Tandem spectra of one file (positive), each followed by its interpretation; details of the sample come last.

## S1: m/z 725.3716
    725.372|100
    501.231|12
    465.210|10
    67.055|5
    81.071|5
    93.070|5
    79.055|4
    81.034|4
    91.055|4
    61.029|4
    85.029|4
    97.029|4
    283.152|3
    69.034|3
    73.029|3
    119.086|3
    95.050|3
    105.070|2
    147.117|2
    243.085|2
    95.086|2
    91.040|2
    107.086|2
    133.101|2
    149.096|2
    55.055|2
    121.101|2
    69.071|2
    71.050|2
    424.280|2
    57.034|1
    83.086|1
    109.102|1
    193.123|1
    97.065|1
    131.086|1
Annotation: Small ions: 149.096 C10H13O+, 147.117 C11H15+, 133.101 C10H13+, 131.086 C10H11+, 121.101 C9H13+, 119.086 C9H11+, 109.102 C8H13+, 107.086 C8H11+, 105.070 C8H9+, 97.065 C6H9O+, 97.029 C5H5O2+, 95.086 C7H11+, 95.050 C6H7O+, 93.070 C7H9+, 91.055 C7H7+, 91.040 C3H7O3+, 85.029 C4H5O2+, 81.071 C6H9+, 79.055 C6H7+. Commonly read as 91.055 (benzyl or tropylium), though other structures fit. Collision energy 27.5.

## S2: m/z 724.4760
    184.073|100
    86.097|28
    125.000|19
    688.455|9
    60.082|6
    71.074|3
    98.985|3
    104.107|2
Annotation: Ranked ion formulas (unconfirmed): C36H71NO11P+ 0.61; C41H67NNaO8+ 0.12. If C36H71NO11P+: fragments: 688.455 C36H67NO9P+, 184.073 C5H15NO4P+, 125.000 C2H6O4P+, 86.097 C5H12N+, 60.082 C3H10N+. Collision energy 27.5.

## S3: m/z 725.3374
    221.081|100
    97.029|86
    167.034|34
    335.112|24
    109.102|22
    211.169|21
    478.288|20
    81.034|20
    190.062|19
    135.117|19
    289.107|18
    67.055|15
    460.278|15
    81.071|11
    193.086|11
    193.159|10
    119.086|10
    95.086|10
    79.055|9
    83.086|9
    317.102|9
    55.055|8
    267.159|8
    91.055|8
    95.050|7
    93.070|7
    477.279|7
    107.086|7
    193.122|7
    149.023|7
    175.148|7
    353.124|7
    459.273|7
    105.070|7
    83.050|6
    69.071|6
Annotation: Ranked ion formulas (unconfirmed): C36H53O15+ 0.74. The first would be C36H52O15 as [M+H]+. If C36H53O15+: peaks explained: 353.124 C17H21O8+, 335.112 C17H19O7+, 317.102 C17H17O6+, 289.107 C16H17O5+, 267.159 C15H23O4+, 221.081 C12H13O4+, 211.169 C13H23O2+, 193.159 C13H21O+, 193.122 C12H17O2+, 193.086 C11H13O3+, 175.148 C13H19+, 167.034 C8H7O4+, 149.023 C8H5O3+, 135.117 C10H15+, 119.086 C9H11+, 109.102 C8H13+, 107.086 C8H11+, 105.070 C8H9+, 97.029 C5H5O2+, 95.086 C7H11+, 95.050 C6H7O+, 93.070 C7H9+, 91.055 C7H7+, 83.086 C6H11+, 83.050 C5H7O+, 81.071 C6H9+, 81.034 C5H5O+, 79.055 C6H7+, 69.071 C5H9+, 67.055 C5H7+, 55.055 C4H7+. Collision energy 27.5.

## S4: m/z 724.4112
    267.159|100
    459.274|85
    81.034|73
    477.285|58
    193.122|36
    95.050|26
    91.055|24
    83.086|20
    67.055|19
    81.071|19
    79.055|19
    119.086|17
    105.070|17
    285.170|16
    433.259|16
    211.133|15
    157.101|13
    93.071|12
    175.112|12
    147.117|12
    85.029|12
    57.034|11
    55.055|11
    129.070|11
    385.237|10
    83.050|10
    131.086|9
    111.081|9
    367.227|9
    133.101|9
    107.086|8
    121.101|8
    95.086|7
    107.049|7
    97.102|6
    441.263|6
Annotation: Small ions: 157.101 C12H13+, 147.117 C11H15+, 133.101 C10H13+, 131.086 C10H11+, 129.070 C10H9+, 121.101 C9H13+, 119.086 C9H11+, 111.081 C7H11O+, 107.086 C8H11+, 107.049 C7H7O+, 105.070 C8H9+, 97.102 C7H13+, 95.086 C7H11+, 95.050 C6H7O+, 93.071 C7H9+, 91.055 C7H7+, 85.029 C4H5O2+, 83.086 C6H11+, 83.050 C5H7O+. Commonly read as 91.055 (benzyl or tropylium), though other structures fit. Collision energy 27.5.

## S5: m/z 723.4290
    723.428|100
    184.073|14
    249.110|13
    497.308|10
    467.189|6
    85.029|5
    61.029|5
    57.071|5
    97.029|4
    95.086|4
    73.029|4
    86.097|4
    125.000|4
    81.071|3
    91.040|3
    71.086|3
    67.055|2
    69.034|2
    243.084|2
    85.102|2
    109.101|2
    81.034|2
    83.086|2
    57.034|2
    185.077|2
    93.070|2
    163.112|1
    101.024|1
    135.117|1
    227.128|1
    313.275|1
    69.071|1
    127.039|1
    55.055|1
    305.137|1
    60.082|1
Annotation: Small ions: 163.112 C11H15O+, 135.117 C10H15+, 127.039 C6H7O3+, 109.101 C8H13+, 101.024 C4H5O3+, 97.029 C5H5O2+, 95.086 C7H11+, 93.070 C7H9+, 91.040 C3H7O3+, 86.097 C5H12N+, 85.029 C4H5O2+, 83.086 C6H11+, 81.034 C5H5O+. Commonly read as 85.029 (the acylcarnitine marker), though other structures fit. Collision energy 27.5.

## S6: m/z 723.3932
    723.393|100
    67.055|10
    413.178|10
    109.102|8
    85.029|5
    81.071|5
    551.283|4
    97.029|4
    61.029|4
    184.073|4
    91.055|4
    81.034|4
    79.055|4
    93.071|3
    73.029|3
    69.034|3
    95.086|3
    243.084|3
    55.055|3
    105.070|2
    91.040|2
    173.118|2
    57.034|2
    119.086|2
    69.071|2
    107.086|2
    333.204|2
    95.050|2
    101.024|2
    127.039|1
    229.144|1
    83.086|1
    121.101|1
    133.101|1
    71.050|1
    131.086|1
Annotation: Small ions: 173.118 C9H17O3+, 133.101 C10H13+, 131.086 C10H11+, 127.039 C6H7O3+, 121.101 C9H13+, 119.086 C9H11+, 109.102 C8H13+, 107.086 C8H11+, 105.070 C8H9+, 101.024 C4H5O3+, 97.029 C5H5O2+, 95.086 C7H11+, 93.071 C7H9+, 91.040 C3H7O3+, 85.029 C4H5O2+, 83.086 C6H11+. Collision energy 27.5.

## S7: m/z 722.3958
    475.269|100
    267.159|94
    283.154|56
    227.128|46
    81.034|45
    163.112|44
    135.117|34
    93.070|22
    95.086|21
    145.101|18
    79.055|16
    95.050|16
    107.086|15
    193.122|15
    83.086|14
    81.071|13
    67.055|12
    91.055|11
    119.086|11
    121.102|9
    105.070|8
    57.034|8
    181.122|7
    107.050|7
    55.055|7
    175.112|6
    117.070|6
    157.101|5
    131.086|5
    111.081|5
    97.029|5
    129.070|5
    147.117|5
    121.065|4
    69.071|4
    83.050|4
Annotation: Tentative composition C34H60NO15+. Confidence 0.63. Collision energy 27.5.
Peak assignments: 283.154: C15H23O5+ | 267.159: C15H23O4+ | 227.128: C12H19O4+ | 193.122: C12H17O2+ | 181.122: C11H17O2+ | 175.112: C12H15O+ | 163.112: C11H15O+ | 157.101: C12H13+ | 147.117: C11H15+ | 145.101: C11H13+ | 135.117: C10H15+ | 131.086: C10H11+ | 129.070: C10H9+ | 121.102: C9H13+ | 119.086: C9H11+ | 117.070: C9H9+ | 111.081: C7H11O+ | 107.086: C8H11+ | 107.050: C7H7O+ | 105.070: C8H9+ | 97.029: C5H5O2+ | 95.086: C7H11+ | 95.050: C6H7O+ | 93.070: C7H9+ | 91.055: C7H7+ | 83.086: C6H11+ | 81.071: C6H9+ | 81.034: C5H5O+ | 79.055: C6H7+ | 67.055: C5H7+ | 57.034: C3H5O+ | 55.055: C4H7+

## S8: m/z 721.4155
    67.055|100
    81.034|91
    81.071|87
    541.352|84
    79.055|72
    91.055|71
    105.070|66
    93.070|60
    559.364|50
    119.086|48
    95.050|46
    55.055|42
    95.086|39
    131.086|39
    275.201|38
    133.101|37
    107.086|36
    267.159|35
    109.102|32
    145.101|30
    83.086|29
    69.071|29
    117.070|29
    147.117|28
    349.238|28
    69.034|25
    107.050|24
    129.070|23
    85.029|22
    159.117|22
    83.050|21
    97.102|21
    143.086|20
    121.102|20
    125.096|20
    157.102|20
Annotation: C39H61O12+; most likely C39H60O12 as [M+H]+. No structure assigned. Confidence 0.75. Collision energy 27.5.
Peak assignments: 559.364: C33H51O7+ | 541.352: C33H49O6+ | 349.238: C21H33O4+ | 275.201: C18H27O2+ | 267.159: C15H23O4+ | 159.117: C12H15+ | 157.102: C12H13+ | 147.117: C11H15+ | 145.101: C11H13+ | 143.086: C11H11+ | 133.101: C10H13+ | 131.086: C10H11+ | 129.070: C10H9+ | 125.096: C8H13O+ | 121.102: C9H13+ | 119.086: C9H11+ | 117.070: C9H9+ | 109.102: C8H13+ | 107.086: C8H11+ | 107.050: C7H7O+ | 105.070: C8H9+ | 97.102: C7H13+ | 95.086: C7H11+ | 95.050: C6H7O+ | 93.070: C7H9+ | 91.055: C7H7+ | 85.029: C4H5O2+ | 83.086: C6H11+ | 83.050: C5H7O+ | 81.071: C6H9+ | 81.034: C5H5O+ | 79.055: C6H7+ | 69.071: C5H9+ | 69.034: C4H5O+ | 67.055: C5H7+ | 55.055: C4H7+

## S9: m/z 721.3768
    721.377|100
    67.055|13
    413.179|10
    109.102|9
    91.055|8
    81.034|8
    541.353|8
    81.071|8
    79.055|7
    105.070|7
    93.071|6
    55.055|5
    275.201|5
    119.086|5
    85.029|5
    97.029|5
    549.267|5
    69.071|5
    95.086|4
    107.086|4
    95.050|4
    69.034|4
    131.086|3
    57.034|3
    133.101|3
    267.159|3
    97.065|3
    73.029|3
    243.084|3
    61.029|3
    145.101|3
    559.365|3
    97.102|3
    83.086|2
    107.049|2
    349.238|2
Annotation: Small ions: 145.101 C11H13+, 133.101 C10H13+, 131.086 C10H11+, 119.086 C9H11+, 109.102 C8H13+, 107.086 C8H11+, 107.049 C7H7O+, 105.070 C8H9+, 97.102 C7H13+, 97.065 C6H9O+, 97.029 C5H5O2+, 95.086 C7H11+, 95.050 C6H7O+, 93.071 C7H9+, 91.055 C7H7+, 85.029 C4H5O2+, 79.055 C6H7+. Commonly read as 91.055 (benzyl or tropylium), though other structures fit. Collision energy 27.5.

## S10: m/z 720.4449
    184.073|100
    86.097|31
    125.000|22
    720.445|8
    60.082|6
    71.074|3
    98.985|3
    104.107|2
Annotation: Probably PC 28:3;O3, C36H66NO11P, as [M+H]+. Confidence 0.74. Collision energy 27.5.
Peak assignments: 720.445: C36H67NO11P+ precursor | 184.073: C5H15NO4P+ | 125.000: C2H6O4P+ | 86.097: C5H12N+ | 60.082: C3H10N+

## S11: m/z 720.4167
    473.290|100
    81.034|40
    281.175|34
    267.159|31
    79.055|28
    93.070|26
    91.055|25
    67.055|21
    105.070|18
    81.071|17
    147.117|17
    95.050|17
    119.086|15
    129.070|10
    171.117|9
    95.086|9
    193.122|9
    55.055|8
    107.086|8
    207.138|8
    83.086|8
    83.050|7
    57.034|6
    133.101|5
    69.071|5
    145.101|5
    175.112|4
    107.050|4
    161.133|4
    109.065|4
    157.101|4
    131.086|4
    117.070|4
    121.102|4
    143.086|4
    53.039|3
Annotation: Tentative composition C35H62NO14+. Confidence 0.81. Collision energy 27.5.
Peak assignments: 281.175: C16H25O4+ | 267.159: C15H23O4+ | 207.138: C13H19O2+ | 193.122: C12H17O2+ | 175.112: C12H15O+ | 171.117: C13H15+ | 161.133: C12H17+ | 157.101: C12H13+ | 147.117: C11H15+ | 145.101: C11H13+ | 133.101: C10H13+ | 129.070: C10H9+ | 119.086: C9H11+ | 109.065: C7H9O+ | 107.086: C8H11+ | 107.050: C7H7O+ | 105.070: C8H9+ | 95.086: C7H11+ | 95.050: C6H7O+ | 93.070: C7H9+ | 91.055: C7H7+ | 83.086: C6H11+ | 83.050: C5H7O+ | 81.071: C6H9+ | 81.034: C5H5O+ | 79.055: C6H7+ | 69.071: C5H9+ | 67.055: C5H7+ | 57.034: C3H5O+ | 55.055: C4H7+

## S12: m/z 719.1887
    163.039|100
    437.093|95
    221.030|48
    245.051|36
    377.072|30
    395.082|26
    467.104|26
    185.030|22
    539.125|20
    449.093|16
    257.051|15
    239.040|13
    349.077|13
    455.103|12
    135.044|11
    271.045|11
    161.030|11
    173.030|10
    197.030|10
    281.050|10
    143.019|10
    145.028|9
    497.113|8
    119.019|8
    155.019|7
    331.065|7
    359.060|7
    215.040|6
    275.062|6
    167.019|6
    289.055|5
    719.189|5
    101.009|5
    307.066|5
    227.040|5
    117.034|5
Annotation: Neutral losses: C6H12O6 to 539.125, C12H20O10 to 395.082. Ranked ion formulas (unconfirmed): C26H39O23+ 0.71; C27H35N4O19+ 0.27. The first would be C26H38O23 as [M+H]+. If C26H39O23+: assigned ions: 539.125 C20H27O17+, 497.113 C18H25O16+, 467.104 C17H23O15+, 455.103 C16H23O15+, 449.093 C17H21O14+, 437.093 C16H21O14+, 395.082 C14H19O13+, 377.072 C14H17O12+, 359.060 C14H15O11+, 349.077 C13H17O11+, 307.066 C11H15O10+, 289.055 C11H13O9+, 281.050 C9H13O10+, 275.062 C7H15O11+, 271.045 C11H11O8+, 257.051 C7H13O10+, 245.051 C6H13O10+, 239.040 C7H11O9+, 227.040 C6H11O9+, 221.030 C7H9O8+, 215.040 C5H11O9+, 197.030 C5H9O8+, 185.030 C4H9O8+, 173.030 C3H9O8+, 167.019 C4H7O7+, 163.039 C9H7O3+, 155.019 C3H7O7+, 145.028 C9H5O2+, 143.019 C2H7O7+, 135.044 C8H7O2+, 117.034 C8H5O+. Collision energy 27.5.

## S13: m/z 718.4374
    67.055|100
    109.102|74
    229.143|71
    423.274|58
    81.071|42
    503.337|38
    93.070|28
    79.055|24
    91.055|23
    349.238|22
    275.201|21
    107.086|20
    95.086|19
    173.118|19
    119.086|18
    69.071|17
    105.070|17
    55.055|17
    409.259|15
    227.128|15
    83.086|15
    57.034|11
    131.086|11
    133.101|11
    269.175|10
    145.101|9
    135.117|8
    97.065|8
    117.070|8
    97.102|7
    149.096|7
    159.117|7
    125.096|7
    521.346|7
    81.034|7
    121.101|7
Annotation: C36H64NO13+; most likely C36H60O13 as [M+NH4]+. No structure assigned. Confidence 0.77. Collision energy 27.5.
Peak assignments: 423.274: C24H39O6+ | 409.259: C23H37O6+ | 349.238: C21H33O4+ | 275.201: C18H27O2+ | 269.175: C15H25O4+ | 229.143: C12H21O4+ | 227.128: C12H19O4+ | 173.118: C9H17O3+ | 159.117: C12H15+ | 149.096: C10H13O+ | 145.101: C11H13+ | 135.117: C10H15+ | 133.101: C10H13+ | 131.086: C10H11+ | 125.096: C8H13O+ | 121.101: C9H13+ | 119.086: C9H11+ | 117.070: C9H9+ | 109.102: C8H13+ | 107.086: C8H11+ | 105.070: C8H9+ | 97.102: C7H13+ | 97.065: C6H9O+ | 95.086: C7H11+ | 93.070: C7H9+ | 91.055: C7H7+ | 83.086: C6H11+ | 81.071: C6H9+ | 81.034: C5H5O+ | 79.055: C6H7+ | 69.071: C5H9+ | 67.055: C5H7+ | 57.034: C3H5O+ | 55.055: C4H7+

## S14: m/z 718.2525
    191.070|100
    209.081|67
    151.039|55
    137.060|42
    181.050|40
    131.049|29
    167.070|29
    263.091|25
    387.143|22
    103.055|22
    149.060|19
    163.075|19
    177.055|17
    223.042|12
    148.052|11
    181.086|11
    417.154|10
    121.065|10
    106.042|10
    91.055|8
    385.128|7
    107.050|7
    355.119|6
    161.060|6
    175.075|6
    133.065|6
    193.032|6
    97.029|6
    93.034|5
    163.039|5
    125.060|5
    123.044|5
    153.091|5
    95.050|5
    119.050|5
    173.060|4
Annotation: Ranked ion formulas (unconfirmed): C29H45NNaO18+ 0.57. The first would be C29H45NO18 as [M+Na]+. If C29H45NNaO18+: fragments: 417.154 C20H26NaO8+, 385.128 C19H22NaO7+, 355.119 C20H19O6+, 263.091 C14H15O5+, 223.042 C5H12NaO8+, 209.081 C11H13O4+, 193.032 C4H10NaO7+, 191.070 C11H11O3+, 181.086 C10H13O3+, 181.050 C9H9O4+, 177.055 C10H9O3+, 175.075 C11H11O2+, 173.060 C11H9O2+, 167.070 C9H11O3+, 163.075 C10H11O2+, 163.039 C9H7O3+, 161.060 C10H9O2+, 153.091 C9H13O2+, 151.039 C8H7O3+, 149.060 C9H9O2+, 137.060 C8H9O2+, 133.065 C9H9O+, 131.049 C9H7O+, 125.060 C7H9O2+, 123.044 C7H7O2+, 121.065 C8H9O+, 119.050 C8H7O+, 107.050 C7H7O+, 103.055 C8H7+, 97.029 C5H5O2+, 95.050 C6H7O+, 93.034 C6H5O+, 91.055 C7H7+. Collision energy 27.5.

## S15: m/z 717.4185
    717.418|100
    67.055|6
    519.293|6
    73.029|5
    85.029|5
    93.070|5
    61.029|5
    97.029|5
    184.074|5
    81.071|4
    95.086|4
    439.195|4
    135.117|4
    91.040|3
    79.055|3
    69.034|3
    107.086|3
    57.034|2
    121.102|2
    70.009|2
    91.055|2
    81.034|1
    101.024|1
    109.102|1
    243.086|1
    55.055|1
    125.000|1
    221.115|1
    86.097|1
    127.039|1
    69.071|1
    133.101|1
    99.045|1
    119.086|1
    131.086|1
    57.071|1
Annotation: Small ions: 135.117 C10H15+, 133.101 C10H13+, 131.086 C10H11+, 127.039 C6H7O3+, 121.102 C9H13+, 119.086 C9H11+, 109.102 C8H13+, 107.086 C8H11+, 101.024 C4H5O3+, 99.045 C5H7O2+, 97.029 C5H5O2+, 95.086 C7H11+, 93.070 C7H9+, 91.055 C7H7+, 86.097 C5H12N+, 85.029 C4H5O2+, 81.071 C6H9+, 81.034 C5H5O+. Commonly read as 91.055 (benzyl or tropylium), though other structures fit. Collision energy 27.5.

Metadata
Study organism: Coffea arabica
Mass spectrometer: Q Exactive
Title: Reference metabolome of Coffea arabica, several tissues, redundant spectra removed
